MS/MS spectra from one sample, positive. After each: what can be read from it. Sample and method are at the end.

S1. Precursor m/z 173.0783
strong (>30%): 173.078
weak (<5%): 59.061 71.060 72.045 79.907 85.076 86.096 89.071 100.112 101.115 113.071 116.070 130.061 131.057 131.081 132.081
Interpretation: Fragments with one fitting formula: 131.081 C5H11N2O2+, 116.070 C5H10NO2+, 113.071 C5H9N2O+, 71.060 C3H7N2+. No confident formula. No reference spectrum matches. It comes off at 11.7 min.

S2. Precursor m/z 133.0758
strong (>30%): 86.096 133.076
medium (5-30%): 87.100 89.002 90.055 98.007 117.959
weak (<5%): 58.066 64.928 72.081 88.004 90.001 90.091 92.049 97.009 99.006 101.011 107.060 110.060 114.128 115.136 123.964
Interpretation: Composition C8H9N2+; not identified further. Another ion of the same compound would help confirm this. It comes off at 11.8 min.

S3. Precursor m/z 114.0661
strong (>30%): 114.066 [C4H8N3O+ precursor]
medium (5-30%): 59.061 [C2H7N2+ (loss of C2HNO)] 73.076 86.071 [C3H8N3+ (loss of CO)]
weak (<5%): 55.018 [C3H3O+ (loss of CH5N3)] 56.050 [C3H6N+ (loss of CH2N2O)] 57.034 [C3H5O+ (loss of CH3N3)] 60.045 [C2H6NO+ (loss of C2H2N2)] 68.050 70.065 71.061 [C3H7N2+ (loss of HNCO)] 72.045 [C3H6NO+ (loss of CH2N2)] 72.081 74.060 [C3H8NO+ (loss of CN2)] 74.097 85.076 96.044 96.081 104.082
Interpretation: Ion formula probably C4H8N3O+. It comes off at 11.8 min.

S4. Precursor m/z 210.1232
strong (>30%): 59.061 [C2H7N2+ (loss of C8H9NO2)] 109.076 [C6H9N2+ (loss of C4H7NO2)] 124.087 [C6H10N3+ (loss of C4H6O2)] 150.066 [C7H8N3O+ (loss of C3H8O)] 150.102 [C8H12N3+ (loss of C2H4O2)] 151.087 [C8H11N2O+ (loss of C2H5NO)] 151.123 [C9H15N2+ (loss of CHNO2)] 168.112 [C8H14N3O+ (loss of C2H2O)] 192.114 [C10H14N3O+ (loss of H2O)] 210.124 [C10H16N3O2+ precursor]
medium (5-30%): 70.066 [C4H8N+ (loss of C6H8N2O2)] 86.060 [C4H8NO+ (loss of C6H8N2O)] 110.060 [C6H8NO+ (loss of C4H8N2O)] 110.071 [C5H8N3+ (loss of C5H8O2)] 123.092 [C7H11N2+ (loss of C3H5NO2)] 125.082 126.078 150.077 151.062 151.074 [C7H9N3O+•] 151.098 152.082 [C7H10N3O+ (loss of C3H6O)]
Interpretation: C10H16N3O2+; most likely C10H15N3O2 as [M+H]+. No structure assigned. It comes off at 11.8 min.

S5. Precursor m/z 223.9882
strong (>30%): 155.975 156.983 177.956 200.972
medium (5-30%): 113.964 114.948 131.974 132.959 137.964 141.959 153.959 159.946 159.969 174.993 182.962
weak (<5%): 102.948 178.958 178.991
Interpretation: Reads as inorganic or metal-containing ion. It comes off at 11.8 min.

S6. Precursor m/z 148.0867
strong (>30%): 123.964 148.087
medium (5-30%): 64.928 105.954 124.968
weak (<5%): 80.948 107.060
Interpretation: Ion formula probably C8H10N3+. Possibly formed in the source. It comes off at 11.8 min.

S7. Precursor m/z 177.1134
strong (>30%): 177.113 [C9H13N4+ precursor]
medium (5-30%): 118.086 119.049 135.092 [C8H11N2+ (loss of CH2N2)] 136.048 136.087 [C7H10N3+ (loss of C2H3N)] 148.087 [C8H10N3+ (loss of CH3N)] 160.087 [C9H10N3+ (loss of NH3)]
weak (<5%): 58.066 [C3H8N+ (loss of C6H5N3)] 91.054 [C7H7+ (loss of C2H6N4)] 95.060 [C5H7N2+ (loss of C4H6N2)] 107.060 [C6H7N2+ (loss of C3H6N2)] 109.076 [C6H9N2+ (loss of C3H4N2)] 119.060 [C7H7N2+ (loss of C2H6N2)] 130.065 134.071 [C7H8N3+ (loss of C2H5N)] 135.066 [C6H7N4+ (loss of C3H6)] 137.094 [C7H11N3+•] 150.102 [C8H12N3+ (loss of HCN)] 154.097 161.071 161.107
Interpretation: Ion formula probably C9H13N4+. It comes off at 11.8 min.

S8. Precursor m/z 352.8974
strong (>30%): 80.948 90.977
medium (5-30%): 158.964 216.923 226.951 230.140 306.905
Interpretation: Reads as inorganic or metal-containing ion. It comes off at 11.8 min.

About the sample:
Sample origin: Homo sapiens
Instrument: Q Exactive
Sample metadata: method: C18 RP-UHPLC, positive mode, Q Exactive; clinical group: no diabetes, overweight; material: urine
Project: IIN - Seed Urine Data
Repository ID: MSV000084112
